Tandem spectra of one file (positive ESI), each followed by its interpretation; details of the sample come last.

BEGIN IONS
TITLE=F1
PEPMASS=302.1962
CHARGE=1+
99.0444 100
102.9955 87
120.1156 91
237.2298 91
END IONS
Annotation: Best ion formula, uncertain: C15H28NO5+. Some main peaks are unassigned, so the spectrum may be mixed. Observed at 18.1 min. CE 30.

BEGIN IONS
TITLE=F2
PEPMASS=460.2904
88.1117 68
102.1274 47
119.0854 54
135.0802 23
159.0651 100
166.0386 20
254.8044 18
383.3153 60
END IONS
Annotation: Small ions: 159.0651 C7H11O4+, 135.0802 C9H11O+, 119.0854 C9H11+, 102.1274 C6H16N+, 88.1117 C5H14N+. The spectrum may be mixed. Observed at 18.1 min. CE 30.

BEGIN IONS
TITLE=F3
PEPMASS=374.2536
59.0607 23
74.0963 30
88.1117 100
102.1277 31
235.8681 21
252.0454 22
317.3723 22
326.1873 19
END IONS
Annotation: Best ion formula, uncertain: C19H36NO6+. This scan alone may not settle the call. The spectrum may be mixed. Observed at 18.0 min. CE 30.
Peak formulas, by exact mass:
- 102.1277 = C6H16N+
- 88.1117 = C5H14N+
- 74.0963 = C4H12N+

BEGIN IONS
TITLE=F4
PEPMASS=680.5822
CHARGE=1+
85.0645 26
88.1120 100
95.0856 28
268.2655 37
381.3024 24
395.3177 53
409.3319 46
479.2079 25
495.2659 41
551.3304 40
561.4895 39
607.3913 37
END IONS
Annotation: Ion formula C41H78NO6+; adduct and structure open. This scan alone may not settle the call. The spectrum may be mixed. Observed at 18.0 min. CE 30.

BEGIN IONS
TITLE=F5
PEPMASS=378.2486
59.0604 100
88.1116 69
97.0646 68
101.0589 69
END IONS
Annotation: Best ion formula, uncertain: C18H36NO7+. This scan alone may not settle the call. The spectrum may be mixed. Observed at 18.0 min. CE 30.
Peak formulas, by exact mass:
- 101.0589 = C5H9O2+
- 97.0646 = C6H9O+
- 88.1116 = C5H14N+

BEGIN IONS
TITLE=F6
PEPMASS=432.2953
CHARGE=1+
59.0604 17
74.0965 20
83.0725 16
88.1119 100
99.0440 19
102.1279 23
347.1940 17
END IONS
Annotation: Best ion formula, uncertain: C22H42NO7+. The spectrum may be mixed. Observed at 18.0 min. CE 30.
Peak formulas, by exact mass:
- 99.0440 = C5H7O2+

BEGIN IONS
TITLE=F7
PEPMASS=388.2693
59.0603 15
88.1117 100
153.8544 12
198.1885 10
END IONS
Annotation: Best ion formula, uncertain: C20H38NO6+. The spectrum may be mixed. Observed at 18.0 min. CE 30.
Peak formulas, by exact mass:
- 88.1117 = C5H14N+
Possible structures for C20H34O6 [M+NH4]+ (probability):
- TXB2, CCCCCC(O)C=CC1OC(O)CC(O)C1CC=CCCCC(=O)O, p=0.25
- other, p=0.75

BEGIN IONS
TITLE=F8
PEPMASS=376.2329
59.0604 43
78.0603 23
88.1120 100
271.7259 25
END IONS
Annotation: Best ion formula, uncertain: C18H34NO7+. Another ion of the same compound would help confirm this. Observed at 18.0 min. CE 30.
Peak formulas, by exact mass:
- 88.1120 = C5H14N+

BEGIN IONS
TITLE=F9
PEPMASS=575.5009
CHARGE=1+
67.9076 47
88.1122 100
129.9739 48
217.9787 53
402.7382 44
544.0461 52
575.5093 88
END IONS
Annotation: Reads as inorganic or metal-containing ion. The spectrum may be mixed. Observed at 18.0 min. CE 30.

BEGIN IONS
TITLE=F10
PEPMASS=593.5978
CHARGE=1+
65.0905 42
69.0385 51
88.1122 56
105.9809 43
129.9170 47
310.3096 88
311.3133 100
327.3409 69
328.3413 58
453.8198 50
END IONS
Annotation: Best ion formula, uncertain: C38H77N2O2+. Some main peaks are unassigned, so the spectrum may be mixed. Observed at 18.0 min. CE 30.

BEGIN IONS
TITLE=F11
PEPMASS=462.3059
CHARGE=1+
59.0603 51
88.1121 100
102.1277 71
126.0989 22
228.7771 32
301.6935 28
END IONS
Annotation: Small ions: 102.1277 C6H16N+, 88.1121 C5H14N+, 59.0603 C2H7N2+. Observed at 18.0 min. CE 30.

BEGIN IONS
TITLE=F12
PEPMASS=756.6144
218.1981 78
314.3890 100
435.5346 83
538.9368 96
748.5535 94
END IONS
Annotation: Ion formula C47H82NO6+; adduct and structure open. This scan alone may not settle the call. Some main peaks are unassigned, so the spectrum may be mixed. Observed at 18.0 min. CE 30.

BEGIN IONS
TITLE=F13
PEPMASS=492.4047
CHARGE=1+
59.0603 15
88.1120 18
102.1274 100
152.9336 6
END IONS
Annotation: Best ion formula, uncertain: C30H54NO4+. The spectrum may be mixed. Observed at 18.0 min. CE 30.
Peak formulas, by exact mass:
- 102.1274 = C6H16N+
- 88.1120 = C5H14N+

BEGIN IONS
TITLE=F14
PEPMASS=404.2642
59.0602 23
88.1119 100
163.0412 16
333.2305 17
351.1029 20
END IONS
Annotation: Best ion formula, uncertain: C20H38NO7+. This scan alone may not settle the call. Observed at 18.0 min. CE 30.
Peak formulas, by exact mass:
- 88.1119 = C5H14N+

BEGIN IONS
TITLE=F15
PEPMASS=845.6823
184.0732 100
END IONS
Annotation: Probably PC 40:1, C48H94NO8P, as [M+H]+. The selected precursor is its M+1 isotope peak. The spectrum may be mixed. Observed at 18.0 min. CE 30.

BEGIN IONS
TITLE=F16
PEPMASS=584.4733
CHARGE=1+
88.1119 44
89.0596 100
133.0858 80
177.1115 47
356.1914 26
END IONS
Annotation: Best ion formula, uncertain: C30H66NO9+. Observed at 18.0 min. CE 30.
Peak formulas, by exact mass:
- 177.1115 = C8H17O4+
- 133.0858 = C6H13O3+
- 89.0596 = C4H9O2+

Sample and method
Species: Caenorhabditis elegans
Mass spectrometer: Thermo Orbitrap ID-X Tribrid
Sample metadata: time: day 1 adult; material: whole worms (day 1 adults); medium: NGM plates with OP50, 51 mM NaCl; method: positive mode lipidomics, C18; genotype: osm-8(dr170) ptr-23(dr180) double mutant; chromatography: Reversed phase; Thermo Accucore Vanquish C18+ UHPLC (100 x 2.1mm, 1.5um)
Dataset: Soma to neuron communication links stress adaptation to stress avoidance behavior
